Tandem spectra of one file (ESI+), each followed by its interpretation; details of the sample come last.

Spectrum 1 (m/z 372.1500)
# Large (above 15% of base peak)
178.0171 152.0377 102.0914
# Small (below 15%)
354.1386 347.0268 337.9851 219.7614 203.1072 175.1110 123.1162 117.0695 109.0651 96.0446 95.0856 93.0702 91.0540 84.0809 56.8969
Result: Fragments with one fitting formula: 117.0695 C9H9+, 109.0651 C7H9O+, 102.0914 C5H12NO+, 96.0446 C5H6NO+, 95.0856 C7H11+, 93.0702 C7H9+, 84.0809 C5H10N+. Observed at 3.1 min.

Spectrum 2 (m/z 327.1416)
# Large (above 15% of base peak)
327.1418 [C14H24NaO7+ (precursor)]
# Small (below 15%)
317.2777 309.1329 295.1158 [C13H20NaO6+ loss of CH4O] 291.0844 242.3074
Result: Ion formula probably C14H24NaO7+. This ion alone may not settle the call. Observed at 2.6 min.

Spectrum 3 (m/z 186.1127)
# Large (above 15% of base peak)
186.1133 [C9H16NO3+ (precursor)] 140.1071 [C8H14NO+ loss of CH2O2] 88.0216
# Small (below 15%)
158.1052 141.1110 131.0509 122.0964 [C8H12N+ loss of CH2O2 + H2O] 86.0966 [C5H12N+] 84.9597 84.0809 [C5H10N+] 72.0449 [C3H6NO+] 65.0690
Result: C9H16NO3+; most likely C9H15NO3 as [M+H]+. No structure assigned. Likely class: Carboxylic acids and derivatives. Observed at 2.6 min.

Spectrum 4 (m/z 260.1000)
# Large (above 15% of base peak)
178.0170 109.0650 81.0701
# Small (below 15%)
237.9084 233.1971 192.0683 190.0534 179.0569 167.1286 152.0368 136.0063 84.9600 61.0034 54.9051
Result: Fragments with one fitting formula: 109.0650 C7H9O+, 81.0701 C6H9+. Observed at 3.1 min.

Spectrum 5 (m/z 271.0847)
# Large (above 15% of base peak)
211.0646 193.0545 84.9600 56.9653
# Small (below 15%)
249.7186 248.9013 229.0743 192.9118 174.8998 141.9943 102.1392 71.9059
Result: Likely calcium adduct ion: CaC11H19O5+. Observed at 3.7 min.

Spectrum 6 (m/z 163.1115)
# Large (above 15% of base peak)
163.1121 [C11H15O+ (precursor)] 145.1013 [C11H13+ loss of H2O] 140.0297 139.9823 135.0803 [C9H11O+ loss of C2H4] 121.0648 [C8H9O+ loss of C3H6] 117.0700 [C9H9+ loss of C2H6O] 116.9666 113.9637 107.0857 [C8H11+ loss of C3H4O] 107.0494 [C7H7O+ loss of C4H8] 105.0701 [C8H9+ loss of C3H6O] 93.0700 [C7H9+ loss of C4H6O] 80.9454 79.0545 [C6H7+ loss of C5H8O]
# Small (below 15%)
145.0651 91.0540 [C7H7+ loss of C4H8O] 57.0340 [C3H5O+]
Result: Ion formula C11H15O+; adduct and structure open. Observed at 3.7 min.

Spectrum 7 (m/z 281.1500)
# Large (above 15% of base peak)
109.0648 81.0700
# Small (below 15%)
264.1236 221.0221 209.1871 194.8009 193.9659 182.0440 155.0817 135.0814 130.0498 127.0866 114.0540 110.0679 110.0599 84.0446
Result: Formula candidates: C14H21N2O4+, score 0.80; C12H26O5P+, score 0.12. The first would be C14H20N2O4 as [M+H]+. If C14H21N2O4+: main product ions: 264.1236 C14H18NO4+, 182.0440 C8H8NO4+, 127.0866 C6H11N2O+, 110.0599 C6H8NO+, 109.0648 C7H9O+, 81.0700 C6H9+. Observed at 3.4 min.

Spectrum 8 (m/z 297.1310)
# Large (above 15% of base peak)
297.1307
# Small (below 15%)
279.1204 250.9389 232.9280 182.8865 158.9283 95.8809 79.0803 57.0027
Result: Reads as inorganic or metal-containing ion. A better scan would help confirm this. Observed at 2.5 min.

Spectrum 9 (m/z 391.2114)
# Large (above 15% of base peak)
391.2118 [C22H31O6+ (precursor)]
# Small (below 15%)
190.8289 171.0787 136.1531 119.0861 [C9H11+] 111.0447 [C6H7O2+] 109.0652 [C7H9O+] 95.0491 [C6H7O+] 93.0341 [C6H5O+] 92.9836 80.1002 66.0678
Result: Ion formula probably C22H31O6+. Observed at 4.0 min.

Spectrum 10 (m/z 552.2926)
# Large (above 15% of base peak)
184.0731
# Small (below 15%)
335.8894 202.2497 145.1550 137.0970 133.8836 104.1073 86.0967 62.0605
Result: Fragments with one fitting formula: 104.1073 C5H14NO+, 86.0967 C5H12N+, 62.0605 C2H8NO+. Formula candidates: C25H47NO10P+, score 0.29; C30H43NNaO7+, score 0.21. Observed at 4.0 min.

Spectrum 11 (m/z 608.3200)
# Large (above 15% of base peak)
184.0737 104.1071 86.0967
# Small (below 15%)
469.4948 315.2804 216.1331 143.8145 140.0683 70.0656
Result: Fragments with one fitting formula: 104.1071 C5H14NO+, 86.0967 C5H12N+, 70.0656 C4H8N+. Observed at 3.9 min.

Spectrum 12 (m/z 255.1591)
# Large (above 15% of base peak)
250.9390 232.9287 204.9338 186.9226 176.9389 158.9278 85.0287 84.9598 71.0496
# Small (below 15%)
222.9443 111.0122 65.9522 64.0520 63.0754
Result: Ion formula C14H23O4+; adduct and structure open. A better scan would help confirm this. Some main peaks are unassigned, so the spectrum may be mixed. Observed at 3.7 min.

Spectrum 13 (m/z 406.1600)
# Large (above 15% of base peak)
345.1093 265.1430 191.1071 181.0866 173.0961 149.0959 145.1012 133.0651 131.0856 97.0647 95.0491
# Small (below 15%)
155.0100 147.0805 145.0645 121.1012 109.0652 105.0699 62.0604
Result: Fragments with one fitting formula: 149.0959 C10H13O+, 145.1012 C11H13+, 131.0856 C10H11+, 121.1012 C9H13+, 109.0652 C7H9O+, 105.0699 C8H9+, 97.0647 C6H9O+, 95.0491 C6H7O+, 62.0604 C2H8NO+. Formula candidates: C19H24N3O7+, score 0.11. Observed at 3.1 min.

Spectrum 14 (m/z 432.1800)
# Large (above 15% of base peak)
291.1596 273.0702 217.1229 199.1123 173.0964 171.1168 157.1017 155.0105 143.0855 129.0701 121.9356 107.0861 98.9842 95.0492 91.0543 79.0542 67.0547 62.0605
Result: Formula candidates: C26H26NO5+, score 0.67. If C26H26NO5+: assigned ions: 217.1229 C14H17O2+, 199.1123 C14H15O+, 173.0964 C12H13O+, 171.1168 C13H15+, 157.1017 C12H13+, 143.0855 C11H11+, 129.0701 C10H9+, 107.0861 C8H11+, 95.0492 C6H7O+, 91.0543 C7H7+, 79.0542 C6H7+, 67.0547 C5H7+, 62.0605 C2H8NO+. Observed at 3.7 min.

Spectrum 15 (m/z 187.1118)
# Large (above 15% of base peak)
187.1116 [C13H15O+ (precursor)] 159.1168 [C12H15+ loss of CO] 145.1013 [C11H13+ loss of C2H2O] 145.0648 [C10H9O+ loss of C3H6] 143.0857 [C11H11+ loss of C2H4O] 131.0855 [C10H11+ loss of C3H4O] 117.0698 [C9H9+ loss of C4H6O] 88.0215
# Small (below 15%)
169.1012 [C13H13+ loss of H2O] 159.0803 [C11H11O+ loss of C2H4] 141.0702 [C11H9+ loss of C2H6O] 131.0489 [C9H7O+ loss of C4H8] 129.0703 [C10H9+ loss of C3H6O] 91.0540 [C7H7+ loss of C6H8O] 84.9594 70.8818 55.0286
Result: Ion formula C13H15O+; adduct and structure open. Observed at 3.5 min.

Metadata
Source: Mus musculus
Mass spectrometer: Q Exactive
Preparation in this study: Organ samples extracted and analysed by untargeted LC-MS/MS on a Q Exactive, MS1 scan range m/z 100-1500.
Sex: female
Material: heart
Dataset: ABX 3D Mouse Plates 22-28
